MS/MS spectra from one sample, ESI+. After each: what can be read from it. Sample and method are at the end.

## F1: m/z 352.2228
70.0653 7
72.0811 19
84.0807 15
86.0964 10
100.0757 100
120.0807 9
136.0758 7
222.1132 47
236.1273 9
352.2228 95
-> C18H30N3O4+; most likely C18H29N3O4 as [M+H]+. No structure assigned. Class: Phenols. tR 0.7 min.
Peaks: 70.0653 = C4H8N+; 72.0811 = C4H10N+; 84.0807 = C5H10N+; 86.0964 = C5H12N+; 100.0757 = C5H10NO+; 120.0807 = C8H10N+; 136.0758 = C8H10NO+; 222.1132 = C12H16NO3+; 236.1273 = C13H18NO3+; 352.2228 = C18H30N3O4+ precursor
Candidates for C18H29N3O4 [M+H]+, with the chance of each: 0.19 CC(=O)NCCCNCCCCNC(=O)CCc1ccc(O)c(O)c1 (in silico); 0.81 other

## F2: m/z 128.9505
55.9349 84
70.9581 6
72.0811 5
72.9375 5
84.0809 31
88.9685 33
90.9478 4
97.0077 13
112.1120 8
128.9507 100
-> Reads as inorganic or metal-containing ion. tR 1.7 min.

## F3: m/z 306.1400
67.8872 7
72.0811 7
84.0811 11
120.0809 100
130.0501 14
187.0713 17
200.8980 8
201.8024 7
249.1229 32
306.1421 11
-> Small ions: 84.0811 C5H10N+, 72.0811 C4H10N+. tR 0.9 min.

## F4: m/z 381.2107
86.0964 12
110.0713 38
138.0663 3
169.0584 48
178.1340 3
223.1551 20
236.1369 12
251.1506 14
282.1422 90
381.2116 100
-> C16H30N4NaO5+; most likely C16H30N4O5 as [M+Na]+. No structure assigned. This scan alone may not settle the call. tR 2.1 min.
Peaks: 86.0964 = C5H12N+; 110.0713 = C5H8N3+; 169.0584 = C5H10N2NaO3+; 223.1551 = C11H19N4O+; 236.1369 = C10H19N3NaO2+; 251.1506 = C12H19N4O2+; 282.1422 = C11H21N3NaO4+ (loss of C5H9NO); 381.2116 = C16H30N4NaO5+ precursor

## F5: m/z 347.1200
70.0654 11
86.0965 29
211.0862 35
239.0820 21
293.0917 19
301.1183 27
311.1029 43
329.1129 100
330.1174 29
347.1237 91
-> Small ions: 86.0965 C5H12N+, 70.0654 C4H8N+. Possible markers: 86.0965 (leucine or isoleucine immonium). tR 2.2 min.

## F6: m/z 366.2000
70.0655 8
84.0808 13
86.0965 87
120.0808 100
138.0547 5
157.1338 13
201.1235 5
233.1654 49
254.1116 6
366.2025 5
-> [M+H]+ of C18H27N3O5; a weak lead is Phe-Leu-Ser, CC(C)CC(NC(=O)C(N)Cc1ccccc1)C(=O)NC(CO)C(=O)O or something close to it. tR 2.2 min.
Peaks: 70.0655 = C4H8N+; 84.0808 = C5H10N+; 86.0965 = C5H12N+; 120.0808 = C8H10N+; 138.0547 = C7H8NO2+; 157.1338 = C8H17N2O+; 201.1235 = C9H17N2O3+; 233.1654 = C14H21N2O+; 366.2025 = C18H28N3O5+ precursor
Candidates for C18H27N3O5 [M+H]+, with the chance of each: 0.17 Phe-Ile-Ser, CCC(C)C(NC(=O)C(N)Cc1ccccc1)C(=O)NC(CO)C(=O)O; 0.17 Phe-Leu-Ser, CC(C)CC(NC(=O)C(N)Cc1ccccc1)C(=O)NC(CO)C(=O)O; 0.03 Leu-Phe-Ser, CC(C)CC(N)C(=O)NC(Cc1ccccc1)C(=O)NC(CO)C(=O)O; 0.63 other

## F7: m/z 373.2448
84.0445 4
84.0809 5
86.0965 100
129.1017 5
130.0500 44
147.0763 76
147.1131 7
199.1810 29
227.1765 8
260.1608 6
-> [M+H]+ of C17H32N4O5; a weak lead is Ile-Ile-Gln, CCC(C)C(N)C(=O)NC(C(=O)NC(CCC(N)=O)C(=O)O)C(C)CC or something close to it. tR 1.1 min.
Peaks: 84.0445 = C4H6NO+; 84.0809 = C5H10N+; 86.0965 = C5H12N+; 129.1017 = C6H13N2O+; 130.0500 = C5H8NO3+; 147.0763 = C5H11N2O3+; 147.1131 = C6H15N2O2+; 199.1810 = C11H23N2O+; 260.1608 = C11H22N3O4+
Candidates for C17H32N4O5 [M+H]+, with the chance of each: 0.12 Ile-Ile-Gln, CCC(C)C(N)C(=O)NC(C(=O)NC(CCC(N)=O)C(=O)O)C(C)CC; 0.04 Ile-Leu-Gln, CCC(C)C(N)C(=O)NC(CC(C)C)C(=O)NC(CCC(N)=O)C(=O)O; 0.03 Leu-Leu-Gln, CC(C)CC(N)C(=O)NC(CC(C)C)C(=O)NC(CCC(N)=O)C(=O)O; 0.81 other

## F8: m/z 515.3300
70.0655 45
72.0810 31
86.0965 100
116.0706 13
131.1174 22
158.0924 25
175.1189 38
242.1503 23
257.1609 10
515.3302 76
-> Best ion formula, uncertain: C22H43N8O6+. tR 0.6 min.
Peaks: 70.0655 = C4H8N+; 72.0810 = C4H10N+; 86.0965 = C5H12N+; 116.0706 = C5H10NO2+; 131.1174 = C6H15N2O+; 158.0924 = C6H12N3O2+; 175.1189 = C6H15N4O2+; 242.1503 = C11H20N3O3+; 257.1609 = C11H21N4O3+; 515.3302 = C22H43N8O6+ precursor

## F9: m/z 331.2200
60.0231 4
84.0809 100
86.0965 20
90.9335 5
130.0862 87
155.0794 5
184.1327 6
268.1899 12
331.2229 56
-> Small ions: 130.0862 C6H12NO2+, 86.0965 C5H12N+, 84.0809 C5H10N+. Possible markers: 86.0965 (leucine or isoleucine immonium), 84.0809 (lysine or pipecolate immonium). tR 1.3 min.

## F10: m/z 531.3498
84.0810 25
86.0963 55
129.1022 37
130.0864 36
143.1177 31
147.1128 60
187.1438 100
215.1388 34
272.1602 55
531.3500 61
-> Best ion formula, uncertain: C24H47N6O7+. This ion alone may not settle the call. tR 2.1 min.
Peaks: 84.0810 = C5H10N+; 86.0963 = C5H12N+; 129.1022 = C6H13N2O+; 130.0864 = C6H12NO2+; 143.1177 = C7H15N2O+; 147.1128 = C6H15N2O2+; 187.1438 = C9H19N2O2+; 215.1388 = C10H19N2O3+; 272.1602 = C12H22N3O4+; 531.3500 = C24H47N6O7+ precursor

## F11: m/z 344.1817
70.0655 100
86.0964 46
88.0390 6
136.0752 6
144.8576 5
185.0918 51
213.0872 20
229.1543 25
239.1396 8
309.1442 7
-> [M+H]+ of C15H25N3O6; a weak lead is Asp-Pro-Ile, CCC(C)C(NC(=O)C1CCCN1C(=O)C(N)CC(=O)O)C(=O)O or something close to it. tR 1.2 min.
Peaks: 70.0655 = C4H8N+; 86.0964 = C5H12N+; 88.0390 = C3H6NO2+; 136.0752 = C8H10NO+; 185.0918 = C8H13N2O3+; 213.0872 = C9H13N2O4+; 229.1543 = C11H21N2O3+; 239.1396 = C12H19N2O3+; 309.1442 = C15H21N2O5+ (loss of H2O + NH3)
Candidates for C15H25N3O6 [M+H]+, with the chance of each: 0.16 Asp-Pro-Ile, CCC(C)C(NC(=O)C1CCCN1C(=O)C(N)CC(=O)O)C(=O)O; 0.16 Asp-Pro-Leu, CC(C)CC(NC(=O)C1CCCN1C(=O)C(N)CC(=O)O)C(=O)O; 0.68 other

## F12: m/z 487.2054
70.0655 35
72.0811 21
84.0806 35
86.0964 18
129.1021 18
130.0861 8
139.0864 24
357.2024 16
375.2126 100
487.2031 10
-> Small ions: 139.0864 C7H11N2O+, 130.0861 C6H12NO2+, 129.1021 C6H13N2O+, 86.0964 C5H12N+, 84.0806 C5H10N+, 72.0811 C4H10N+, 70.0655 C4H8N+. Possible markers: 86.0964 (leucine or isoleucine immonium), 84.0806 (lysine or pipecolate immonium), 70.0655 (proline immonium). tR 0.5 min.

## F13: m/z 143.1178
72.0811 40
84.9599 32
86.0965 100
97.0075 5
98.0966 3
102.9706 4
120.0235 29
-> C7H15N2O+; most likely C7H14N2O as [M+H]+. No structure assigned. tR 2.1 min.
Peaks: 72.0811 = C4H10N+ (loss of C3H5NO); 86.0965 = C5H12N+ (loss of C2H3NO)

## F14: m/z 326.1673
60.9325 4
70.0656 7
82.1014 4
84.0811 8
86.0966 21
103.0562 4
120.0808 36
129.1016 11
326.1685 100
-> Best ion formula, uncertain: C19H24N3S+. This scan alone may not settle the call. tR 1.6 min.
Peaks: 70.0656 = C4H8N+; 84.0811 = C5H10N+; 86.0966 = C5H12N+; 120.0808 = C8H10N+; 326.1685 = C19H24N3S+ precursor
Candidates for C19H23N3S [M+H]+, with the chance of each: 0.13 Dazidamine, CN(C)CCCSc1c2ccccc2nn1Cc1ccccc1; 0.87 other

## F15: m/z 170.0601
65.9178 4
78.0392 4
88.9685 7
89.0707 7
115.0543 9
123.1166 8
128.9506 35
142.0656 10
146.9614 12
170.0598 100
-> The ion is C11H8NO+. tR 1.5 min.

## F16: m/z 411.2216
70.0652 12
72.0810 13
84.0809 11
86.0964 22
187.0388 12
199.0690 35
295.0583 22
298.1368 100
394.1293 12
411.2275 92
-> Small ions: 86.0964 C5H12N+, 84.0809 C5H10N+, 72.0810 C4H10N+, 70.0652 C4H8N+. Possible markers: 86.0964 (leucine or isoleucine immonium). tR 2.2 min.

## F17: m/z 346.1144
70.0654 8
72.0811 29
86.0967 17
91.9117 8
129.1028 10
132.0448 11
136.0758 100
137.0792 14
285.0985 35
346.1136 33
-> Candidate ion formulas, none certain: C15H16N5O5+ (score 0.58, explains 89%). Top candidate: [M+H]+ of C15H15N5O5. Assuming C15H16N5O5+: fragment formulas: 285.0985 C14H13N4O3+, 136.0758 C8H10NO+, 132.0448 C8H6NO+, 72.0811 C4H10N+, 70.0654 C4H8N+. tR 0.9 min.

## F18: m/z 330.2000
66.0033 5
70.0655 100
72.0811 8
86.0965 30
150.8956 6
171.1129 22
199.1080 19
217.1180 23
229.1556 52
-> Small ions: 86.0965 C5H12N+, 72.0811 C4H10N+, 70.0655 C4H8N+. Possible markers: 86.0965 (leucine or isoleucine immonium), 70.0655 (proline immonium). tR 1.0 min.

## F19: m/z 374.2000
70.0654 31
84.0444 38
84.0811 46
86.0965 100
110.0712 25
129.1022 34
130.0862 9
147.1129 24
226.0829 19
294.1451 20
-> Small ions: 147.1129 C6H15N2O2+, 130.0862 C6H12NO2+, 129.1022 C6H13N2O+, 110.0712 C5H8N3+, 86.0965 C5H12N+, 84.0811 C5H10N+, 84.0444 C4H6NO+, 70.0654 C4H8N+. Possible markers: 110.0712 (histidine immonium), 86.0965 (leucine or isoleucine immonium), 84.0811 (lysine or pipecolate immonium). tR 0.6 min.

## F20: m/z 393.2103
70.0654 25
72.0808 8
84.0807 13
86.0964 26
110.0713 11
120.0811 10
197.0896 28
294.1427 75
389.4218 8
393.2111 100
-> Small ions: 120.0811 C8H10N+, 110.0713 C5H8N3+, 86.0964 C5H12N+, 84.0807 C5H10N+, 72.0808 C4H10N+, 70.0654 C4H8N+. Possible markers: 86.0964 (leucine or isoleucine immonium), 84.0807 (lysine or pipecolate immonium), 70.0654 (proline immonium). tR 2.1 min.

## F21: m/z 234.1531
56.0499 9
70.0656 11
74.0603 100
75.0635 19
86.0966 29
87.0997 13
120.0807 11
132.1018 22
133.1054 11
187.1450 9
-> [M+H]+ of C10H20N2O4; a weak lead is Ile-Thr, CCC(C)C(N)C(=O)NC(C(=O)O)C(C)O or something close to it. What was isolated is the M+1 isotope of that ion. tR 0.6 min.

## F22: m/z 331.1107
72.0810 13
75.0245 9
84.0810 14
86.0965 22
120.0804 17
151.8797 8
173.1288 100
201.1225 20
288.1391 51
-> Small ions: 173.1288 C8H17N2O2+, 120.0804 C8H10N+, 86.0965 C5H12N+, 84.0810 C5H10N+, 72.0810 C4H10N+. Possible markers: 120.0804 (phenylalanine immonium), 86.0965 (leucine or isoleucine immonium). tR 2.0 min.

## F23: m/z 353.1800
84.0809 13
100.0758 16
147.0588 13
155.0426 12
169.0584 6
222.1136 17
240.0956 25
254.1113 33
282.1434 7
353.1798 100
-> C14H26N4NaO5+; most likely C14H26N4O5 as [M+Na]+. No structure assigned. This scan alone may not settle the call. tR 0.7 min.
Peaks: 84.0809 = C5H10N+; 100.0758 = C5H10NO+; 155.0426 = C4H8N2NaO3+; 169.0584 = C5H10N2NaO3+; 240.0956 = C8H15N3NaO4+; 254.1113 = C9H17N3NaO4+ (loss of C5H9NO); 282.1434 = C11H21N3NaO4+ (loss of C3H5NO); 353.1798 = C14H26N4NaO5+ precursor
Candidates for C14H26N4O5 [M+Na]+, with the chance of each: 0.47 Asn-Val-Val, CC(C)C(NC(=O)C(NC(=O)C(N)CC(N)=O)C(C)C)C(=O)O; 0.53 other

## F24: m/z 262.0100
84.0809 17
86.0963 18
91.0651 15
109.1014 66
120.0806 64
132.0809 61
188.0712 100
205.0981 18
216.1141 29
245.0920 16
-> Unknown. tR 1.6 min.

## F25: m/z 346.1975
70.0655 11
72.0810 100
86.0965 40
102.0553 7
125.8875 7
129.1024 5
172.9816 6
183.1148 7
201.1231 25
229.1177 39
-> C15H28N3O6+; most likely C15H27N3O6 as [M+H]+. No structure assigned. tR 1.3 min.
Peaks: 70.0655 = C4H8N+; 72.0810 = C4H10N+; 86.0965 = C5H12N+; 102.0553 = C4H8NO2+; 129.1024 = C6H13N2O+; 201.1231 = C9H17N2O3+; 229.1177 = C10H17N2O4+
Candidates for C15H27N3O6 [M+H]+, with the chance of each: 0.28 Val-Glu-Val, CC(C)C(N)C(=O)NC(CCC(=O)O)C(=O)NC(C(=O)O)C(C)C; 0.10 Glu-Val-Val, CC(C)C(NC(=O)C(NC(=O)C(N)CCC(=O)O)C(C)C)C(=O)O; 0.62 other

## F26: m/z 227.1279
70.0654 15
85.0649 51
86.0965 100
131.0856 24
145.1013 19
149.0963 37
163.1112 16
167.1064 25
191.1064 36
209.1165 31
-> Losses from the precursor: H2O to 209.1165, 2 H2O to 191.1064, C2H4O2 to 167.1064, CH2O2 + H2O to 163.1112. Small ions: 149.0963 C10H13O+, 86.0965 C5H12N+, 85.0649 C5H9O+, 70.0654 C4H8N+. Possible markers: 86.0965 (leucine or isoleucine immonium), 70.0654 (proline immonium). tR 2.2 min.

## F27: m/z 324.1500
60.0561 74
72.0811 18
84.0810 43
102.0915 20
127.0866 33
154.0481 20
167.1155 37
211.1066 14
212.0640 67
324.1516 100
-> Small ions: 127.0866 C6H11N2O+, 102.0915 C5H12NO+, 84.0810 C5H10N+, 72.0811 C4H10N+. Possible markers: 84.0810 (lysine or pipecolate immonium). tR 0.7 min.

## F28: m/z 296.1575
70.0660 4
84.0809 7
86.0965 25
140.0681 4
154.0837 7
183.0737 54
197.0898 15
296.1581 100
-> C12H23N3NaO4+; most likely C12H23N3O4 as [M+Na]+. No structure assigned. tR 0.9 min.
Peaks: 70.0660 = C4H8N+; 84.0809 = C5H10N+; 86.0965 = C5H12N+; 140.0681 = C5H11NNaO2+; 154.0837 = C6H13NNaO2+; 183.0737 = C6H12N2NaO3+; 197.0898 = C7H14N2NaO3+ (loss of C5H9NO); 296.1581 = C12H23N3NaO4+ precursor
Candidates for C12H23N3O4 [M+Na]+, with the chance of each: 0.39 Leu-Ala-Ala, CC(C)CC(N)C(=O)NC(C)C(=O)NC(C)C(=O)O; 0.08 Ile-Ala-Ala, CCC(C)C(N)C(=O)NC(C)C(=O)NC(C)C(=O)O; 0.53 other

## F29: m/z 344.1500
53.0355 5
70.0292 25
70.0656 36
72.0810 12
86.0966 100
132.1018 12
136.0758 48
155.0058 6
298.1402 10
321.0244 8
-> Small ions: 136.0758 C8H10NO+, 132.1018 C6H14NO2+, 86.0966 C5H12N+, 72.0810 C4H10N+, 70.0656 C4H8N+, 70.0292 C3H4NO+. Possible markers: 136.0758 (tyrosine immonium), 86.0966 (leucine or isoleucine immonium), 70.0656 (proline immonium). Candidate ion formulas, none certain: C19H22NO5+ (score 0.27, explains 73%). tR 1.0 min.

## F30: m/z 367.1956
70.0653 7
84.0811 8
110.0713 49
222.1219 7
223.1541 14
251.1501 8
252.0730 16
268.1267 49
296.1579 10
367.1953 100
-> C15H28N4NaO5+; most likely C15H28N4O5 as [M+Na]+. No structure assigned. This scan alone may not settle the call. tR 0.7 min.
Peaks: 70.0653 = C4H8N+; 84.0811 = C5H10N+; 110.0713 = C5H8N3+; 222.1219 = C9H17N3NaO2+; 223.1541 = C10H23O5+; 251.1501 = C12H19N4O2+; 268.1267 = C10H19N3NaO4+ (loss of C5H9NO); 296.1579 = C12H23N3NaO4+ (loss of C3H5NO); 367.1953 = C15H28N4NaO5+ precursor

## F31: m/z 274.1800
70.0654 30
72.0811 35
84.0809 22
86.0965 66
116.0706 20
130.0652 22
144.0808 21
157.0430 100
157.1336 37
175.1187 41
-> Small ions: 144.0808 C10H10N+, 130.0652 C9H8N+, 116.0706 C5H10NO2+, 86.0965 C5H12N+, 84.0809 C5H10N+, 72.0811 C4H10N+, 70.0654 C4H8N+. Possible markers: 130.0652 (indole methylene), 86.0965 (leucine or isoleucine immonium), 84.0809 (lysine or pipecolate immonium). tR 0.6 min.

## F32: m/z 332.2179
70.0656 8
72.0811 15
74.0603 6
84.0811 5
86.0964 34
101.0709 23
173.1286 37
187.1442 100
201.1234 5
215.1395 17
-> C15H30N3O5+; most likely C15H29N3O5 as [M+H]+. No structure assigned. tR 2.1 min.
Peaks: 70.0656 = C4H8N+; 72.0811 = C4H10N+; 74.0603 = C3H8NO+; 84.0811 = C5H10N+; 86.0964 = C5H12N+; 101.0709 = C4H9N2O+; 173.1286 = C8H17N2O2+; 187.1442 = C9H19N2O2+; 201.1234 = C9H17N2O3+; 215.1395 = C10H19N2O3+
Candidates for C15H29N3O5 [M+H]+, with the chance of each: 0.20 Thr-Val-Leu, CC(C)CC(NC(=O)C(NC(=O)C(N)C(C)O)C(C)C)C(=O)O; 0.14 Thr-Val-Ile, CCC(C)C(NC(=O)C(NC(=O)C(N)C(C)O)C(C)C)C(=O)O; 0.66 other

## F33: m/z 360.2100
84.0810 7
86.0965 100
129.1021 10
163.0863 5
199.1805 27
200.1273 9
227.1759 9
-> Candidate ion formulas, none certain: C20H30N3OS+ (score 0.59, explains 80%). Top candidate: [M+H]+ of C20H29N3OS. Assuming C20H30N3OS+: peaks explained: 199.1805 C11H23N2O+, 163.0863 C9H11N2O+, 129.1021 C6H13N2O+, 86.0965 C5H12N+, 84.0810 C5H10N+. tR 1.2 min.

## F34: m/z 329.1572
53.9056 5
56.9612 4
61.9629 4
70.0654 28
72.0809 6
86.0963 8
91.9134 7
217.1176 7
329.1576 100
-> Small ions: 86.0963 C5H12N+, 72.0809 C4H10N+, 70.0654 C4H8N+. Possible markers: 86.0963 (leucine or isoleucine immonium), 70.0654 (proline immonium). tR 0.8 min.

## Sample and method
Species: Mus musculus
Instrument: Q Exactive
Time: day 48
Latitude and longitude as deposited: 40.10 N, 107.25 W
Social defeat: SD
Method: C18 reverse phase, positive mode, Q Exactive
Strain: C57BL/6N
Setting: chronic disruption of rhythms
Treatment: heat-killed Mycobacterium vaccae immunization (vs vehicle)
Material: feces
Data set: ONR Primary - Stool
Repository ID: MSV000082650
